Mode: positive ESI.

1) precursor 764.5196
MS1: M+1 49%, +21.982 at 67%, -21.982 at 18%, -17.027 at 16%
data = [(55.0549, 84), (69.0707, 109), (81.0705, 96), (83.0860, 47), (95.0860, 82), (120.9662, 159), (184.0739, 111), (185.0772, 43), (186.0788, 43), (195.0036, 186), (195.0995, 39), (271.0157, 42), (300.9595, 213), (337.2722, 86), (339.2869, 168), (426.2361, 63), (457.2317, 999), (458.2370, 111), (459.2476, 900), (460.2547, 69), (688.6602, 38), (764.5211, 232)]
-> By mass alone: 95.0860 C7H11+, 81.0705 C6H9+, 69.0707 C5H9+, 55.0549 C4H7+. Observed at 8.1 min. Collision energy 40.

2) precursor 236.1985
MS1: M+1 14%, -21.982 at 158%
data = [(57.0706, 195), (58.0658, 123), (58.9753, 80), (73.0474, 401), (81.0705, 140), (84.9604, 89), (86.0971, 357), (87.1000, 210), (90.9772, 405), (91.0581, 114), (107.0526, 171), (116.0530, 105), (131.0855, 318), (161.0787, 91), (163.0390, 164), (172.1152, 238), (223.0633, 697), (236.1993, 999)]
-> The ion is C13H27NNaO+. This ion alone may not settle the call. Observed at 8.1 min. Collision energy 40.

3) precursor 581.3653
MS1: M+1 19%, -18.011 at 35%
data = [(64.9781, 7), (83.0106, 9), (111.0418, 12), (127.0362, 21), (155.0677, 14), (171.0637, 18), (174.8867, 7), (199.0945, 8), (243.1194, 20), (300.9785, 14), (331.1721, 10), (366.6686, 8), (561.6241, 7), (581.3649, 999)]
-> [M+Na]+ of C30H54O9; best candidate, uncertain: Anapoe-X-114, CC(C)(C)CC(C)(C)c1ccc(OCCOCCOCCOCCOCCOCCOCCOCCO)cc1. Observed at 8.1 min. Collision energy 40.
Peak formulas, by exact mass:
83.0106 = C2H4NaO2+
111.0418 = C4H8NaO2+
127.0362 = C4H8NaO3+
155.0677 = C6H12NaO3+
171.0637 = C6H12NaO4+
199.0945 = C8H16NaO4+
331.1721 = C14H28NaO7+
581.3649 = precursor
Chance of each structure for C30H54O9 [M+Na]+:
62% Anapoe-X-114, CC(C)(C)CC(C)(C)c1ccc(OCCOCCOCCOCCOCCOCCOCCOCCO)cc1
5% CCCCCCCCc1ccc(OCCOCCOCCOCCOCCOCCOCCOCCO)cc1
33% not listed

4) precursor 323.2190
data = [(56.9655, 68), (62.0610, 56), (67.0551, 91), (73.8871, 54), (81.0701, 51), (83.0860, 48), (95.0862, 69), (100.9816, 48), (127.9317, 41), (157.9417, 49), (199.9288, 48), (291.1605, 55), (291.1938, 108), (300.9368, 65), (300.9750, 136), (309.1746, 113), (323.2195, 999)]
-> The ion is C17H32NaO4+. This ion alone may not settle the call. The spectrum may be mixed. Observed at 8.1 min. Collision energy 40.

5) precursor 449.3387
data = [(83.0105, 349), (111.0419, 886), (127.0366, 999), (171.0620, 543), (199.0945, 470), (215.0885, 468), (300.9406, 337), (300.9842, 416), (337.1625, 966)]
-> The ion is C29H46NaO2+. This ion alone may not settle the call. The spectrum may be mixed. Observed at 8.1 min. Collision energy 40.

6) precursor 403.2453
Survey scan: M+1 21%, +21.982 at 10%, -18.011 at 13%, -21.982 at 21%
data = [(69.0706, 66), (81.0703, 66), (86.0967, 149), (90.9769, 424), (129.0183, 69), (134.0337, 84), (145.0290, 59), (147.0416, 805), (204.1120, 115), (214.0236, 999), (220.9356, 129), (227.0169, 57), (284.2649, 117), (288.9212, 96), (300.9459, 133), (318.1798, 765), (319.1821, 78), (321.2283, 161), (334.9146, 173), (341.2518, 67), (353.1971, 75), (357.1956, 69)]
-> By mass alone: 86.0967 C5H12N+, 81.0703 C6H9+, 69.0706 C5H9+. Observed at 8.1 min. Collision energy 40.

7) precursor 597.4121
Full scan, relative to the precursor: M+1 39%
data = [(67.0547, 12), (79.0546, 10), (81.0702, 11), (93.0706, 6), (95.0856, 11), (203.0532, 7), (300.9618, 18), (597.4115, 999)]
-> The ion is C35H58NaO6+. A better scan would help confirm this. Observed at 8.1 min. Collision energy 40.
Peak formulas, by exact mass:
67.0547 = C5H7+
79.0546 = C6H7+
81.0702 = C6H9+
93.0706 = C7H9+
95.0856 = C7H11+
203.0532 = C6H12NaO6+
597.4115 = precursor

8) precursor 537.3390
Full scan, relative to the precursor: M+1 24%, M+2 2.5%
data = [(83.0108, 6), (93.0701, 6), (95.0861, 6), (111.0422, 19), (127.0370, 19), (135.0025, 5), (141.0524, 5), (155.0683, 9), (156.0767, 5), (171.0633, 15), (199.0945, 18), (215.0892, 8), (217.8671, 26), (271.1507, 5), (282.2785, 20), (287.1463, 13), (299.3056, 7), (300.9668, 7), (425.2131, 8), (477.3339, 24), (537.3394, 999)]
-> Ion C28H50NaO8+, likely [M+Na]+ of C28H50O8; structure open. Observed at 8.1 min. Collision energy 40.
Peak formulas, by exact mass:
83.0108 = C2H4NaO2+
93.0701 = C7H9+
95.0861 = C7H11+
111.0422 = C4H8NaO2+
127.0370 = C4H8NaO3+
141.0524 = C5H10NaO3+
155.0683 = C6H12NaO3+
171.0633 = C6H12NaO4+
199.0945 = C8H16NaO4+
215.0892 = C8H16NaO5+
287.1463 = C12H24NaO6+
537.3394 = precursor
Chance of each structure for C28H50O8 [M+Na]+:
49% CC(C)(C)CC(C)(C)c1ccc(OCCOCCOCCOCCOCCOCCOCCO)cc1
5% CCCCCC(C)(C)c1ccc(OCCOCCOCCOCCOCCOCCOCCO)cc1
46% not listed

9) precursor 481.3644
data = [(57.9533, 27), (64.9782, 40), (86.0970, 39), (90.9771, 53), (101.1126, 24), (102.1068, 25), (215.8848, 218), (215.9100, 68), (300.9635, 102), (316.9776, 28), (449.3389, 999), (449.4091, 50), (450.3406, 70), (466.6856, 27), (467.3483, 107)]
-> Formula candidates: C27H49N2O5+, score 0.14. Precursor loses CH4O to 449.3389. The spectrum may be mixed. Observed at 8.1 min. Collision energy 40.

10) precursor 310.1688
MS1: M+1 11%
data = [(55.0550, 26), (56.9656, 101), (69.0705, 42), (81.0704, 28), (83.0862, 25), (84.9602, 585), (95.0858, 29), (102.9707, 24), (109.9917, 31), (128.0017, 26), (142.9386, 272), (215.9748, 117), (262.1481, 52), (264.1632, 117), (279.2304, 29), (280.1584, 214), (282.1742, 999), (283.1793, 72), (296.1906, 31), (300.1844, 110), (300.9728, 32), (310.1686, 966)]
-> Precursor loses CO to 282.1742, CH2O to 280.1584, CH2O2 to 264.1632. Observed at 8.1 min. Collision energy 40.

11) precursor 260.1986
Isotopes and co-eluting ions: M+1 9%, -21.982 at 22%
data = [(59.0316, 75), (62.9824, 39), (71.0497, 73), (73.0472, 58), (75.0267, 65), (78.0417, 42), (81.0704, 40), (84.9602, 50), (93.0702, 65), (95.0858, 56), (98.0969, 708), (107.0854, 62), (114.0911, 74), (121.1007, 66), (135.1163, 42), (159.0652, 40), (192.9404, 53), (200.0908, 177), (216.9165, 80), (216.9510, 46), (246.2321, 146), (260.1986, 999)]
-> Formula candidates: C15H27NNaO+, score 0.09. By mass alone: 121.1007 C9H13+, 107.0854 C8H11+, 98.0969 C6H12N+, 95.0858 C7H11+, 93.0702 C7H9+, 81.0704 C6H9+, 71.0497 C4H7O+. Observed at 8.2 min. Collision energy 40.

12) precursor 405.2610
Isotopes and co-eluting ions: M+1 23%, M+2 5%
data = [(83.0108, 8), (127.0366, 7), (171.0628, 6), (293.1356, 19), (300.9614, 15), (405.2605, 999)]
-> Ion formula probably C22H38NaO5+. Observed at 8.2 min. Collision energy 40.
Peak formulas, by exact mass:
83.0108 = C2H4NaO2+
127.0366 = C4H8NaO3+
171.0628 = C6H12NaO4+
293.1356 = C14H22NaO5+
405.2605 = precursor

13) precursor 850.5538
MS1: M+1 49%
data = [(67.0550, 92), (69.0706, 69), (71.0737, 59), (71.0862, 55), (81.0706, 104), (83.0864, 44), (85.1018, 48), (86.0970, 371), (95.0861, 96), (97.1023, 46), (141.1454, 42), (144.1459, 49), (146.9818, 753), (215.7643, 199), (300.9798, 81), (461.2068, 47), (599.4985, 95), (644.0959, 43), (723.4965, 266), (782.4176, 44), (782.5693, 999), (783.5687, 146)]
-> By mass alone: 95.0861 C7H11+, 86.0970 C5H12N+, 81.0706 C6H9+, 71.0862 C5H11+, 69.0706 C5H9+, 67.0550 C5H7+. Observed at 8.2 min. Collision energy 40.

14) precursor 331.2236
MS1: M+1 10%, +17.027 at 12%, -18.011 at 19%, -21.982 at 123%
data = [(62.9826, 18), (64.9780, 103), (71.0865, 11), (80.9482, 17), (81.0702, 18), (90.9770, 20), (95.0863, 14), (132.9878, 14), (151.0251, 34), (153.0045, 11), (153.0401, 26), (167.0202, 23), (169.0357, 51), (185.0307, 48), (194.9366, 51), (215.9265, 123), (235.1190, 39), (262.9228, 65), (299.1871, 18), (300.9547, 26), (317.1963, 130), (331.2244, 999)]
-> By mass alone: 95.0863 C7H11+, 81.0702 C6H9+. Observed at 8.2 min. Collision energy 40.

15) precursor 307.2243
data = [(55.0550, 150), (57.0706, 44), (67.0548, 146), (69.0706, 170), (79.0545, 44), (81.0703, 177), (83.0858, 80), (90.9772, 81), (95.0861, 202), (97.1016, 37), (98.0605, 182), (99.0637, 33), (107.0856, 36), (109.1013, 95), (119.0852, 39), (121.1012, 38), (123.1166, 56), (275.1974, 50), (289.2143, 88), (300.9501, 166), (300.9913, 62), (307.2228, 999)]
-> Precursor loses H2O to 289.2143. By mass alone: 123.1166 C9H15+, 109.1013 C8H13+, 107.0856 C8H11+, 98.0605 C5H8NO+, 97.1016 C7H13+, 95.0861 C7H11+, 83.0858 C6H11+, 81.0703 C6H9+, 79.0545 C6H7+, 69.0706 C5H9+, 67.0548 C5H7+, 57.0706 C4H9+, 55.0550 C4H7+. The spectrum may be mixed. Observed at 8.2 min. Collision energy 40.

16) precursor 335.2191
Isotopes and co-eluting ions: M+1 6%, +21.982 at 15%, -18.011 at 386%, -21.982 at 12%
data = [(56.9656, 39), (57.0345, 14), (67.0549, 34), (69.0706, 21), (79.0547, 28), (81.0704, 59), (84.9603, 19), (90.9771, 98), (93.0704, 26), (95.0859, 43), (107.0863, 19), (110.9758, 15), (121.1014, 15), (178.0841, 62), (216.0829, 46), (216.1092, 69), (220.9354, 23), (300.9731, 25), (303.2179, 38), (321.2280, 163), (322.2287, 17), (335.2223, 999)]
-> By mass alone: 121.1014 C9H13+, 107.0863 C8H11+, 95.0859 C7H11+, 93.0704 C7H9+, 81.0704 C6H9+, 79.0547 C6H7+, 69.0706 C5H9+, 67.0549 C5H7+. Observed at 8.2 min. Collision energy 40.

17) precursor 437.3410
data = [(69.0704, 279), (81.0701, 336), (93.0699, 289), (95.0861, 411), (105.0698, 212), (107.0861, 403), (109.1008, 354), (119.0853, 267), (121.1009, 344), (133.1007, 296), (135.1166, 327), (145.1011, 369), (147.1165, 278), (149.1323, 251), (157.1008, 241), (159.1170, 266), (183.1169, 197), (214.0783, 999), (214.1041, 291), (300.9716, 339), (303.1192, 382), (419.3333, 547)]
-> The ion is C30H45O2+. The spectrum may be mixed. Observed at 8.2 min. Collision energy 40.
Peak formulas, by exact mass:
69.0704 = C5H9+
81.0701 = C6H9+
93.0699 = C7H9+
95.0861 = C7H11+
105.0698 = C8H9+
107.0861 = C8H11+
109.1008 = C8H13+
119.0853 = C9H11+
121.1009 = C9H13+
133.1007 = C10H13+
135.1166 = C10H15+
145.1011 = C11H13+
147.1165 = C11H15+
149.1323 = C11H17+
157.1008 = C12H13+
159.1170 = C12H15+
183.1169 = C14H15+
419.3333 = C30H43O+

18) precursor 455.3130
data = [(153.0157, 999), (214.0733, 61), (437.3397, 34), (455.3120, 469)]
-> Ion formula probably C27H44NaO4+. The spectrum may be mixed. Observed at 8.2 min. Collision energy 40.
Peak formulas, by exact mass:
153.0157 = C5H6NaO4+
455.3120 = precursor
Chance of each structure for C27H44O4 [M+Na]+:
12% Chlorogenin, CC1CCC2(OC1)OC1CC3C4CC(O)C5CC(O)CCC5(C)C4CCC3(C)C1C2C
88% not listed

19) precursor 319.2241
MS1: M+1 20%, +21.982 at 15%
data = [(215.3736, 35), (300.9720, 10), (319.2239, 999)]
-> The ion is C18H32NaO3+. This ion alone may not settle the call. Observed at 8.2 min. Collision energy 40.

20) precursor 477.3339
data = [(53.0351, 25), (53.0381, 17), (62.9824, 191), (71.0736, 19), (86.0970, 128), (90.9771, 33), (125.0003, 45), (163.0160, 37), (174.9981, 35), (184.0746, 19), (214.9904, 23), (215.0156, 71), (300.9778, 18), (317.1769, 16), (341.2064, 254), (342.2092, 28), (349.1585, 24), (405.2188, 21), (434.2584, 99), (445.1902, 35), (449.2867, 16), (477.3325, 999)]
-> By mass alone: 86.0970 C5H12N+, 53.0381 C4H5+. The spectrum may be mixed. Observed at 8.2 min. Collision energy 40.

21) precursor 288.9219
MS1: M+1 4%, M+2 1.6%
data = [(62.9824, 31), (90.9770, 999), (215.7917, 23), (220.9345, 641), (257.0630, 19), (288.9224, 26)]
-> Reads as inorganic or metal-containing ion. Observed at 8.2 min. Collision energy 40.

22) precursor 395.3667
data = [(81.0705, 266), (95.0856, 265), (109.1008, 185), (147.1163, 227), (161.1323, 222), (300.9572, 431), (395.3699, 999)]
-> The ion is C29H47+. The spectrum may be mixed. Observed at 8.2 min. Collision energy 40.
Peak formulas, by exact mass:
81.0705 = C6H9+
95.0856 = C7H11+
109.1008 = C8H13+
147.1163 = C11H15+
161.1323 = C12H17+
395.3699 = precursor

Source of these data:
Sample origin: Triticum aestivum
Acquired on: Thermo Q Exactive HF-X Orbitrap
Strain: Zhoumai 22
Material: grain
Extract: 80% methanol
Method: positive polarity, C18
This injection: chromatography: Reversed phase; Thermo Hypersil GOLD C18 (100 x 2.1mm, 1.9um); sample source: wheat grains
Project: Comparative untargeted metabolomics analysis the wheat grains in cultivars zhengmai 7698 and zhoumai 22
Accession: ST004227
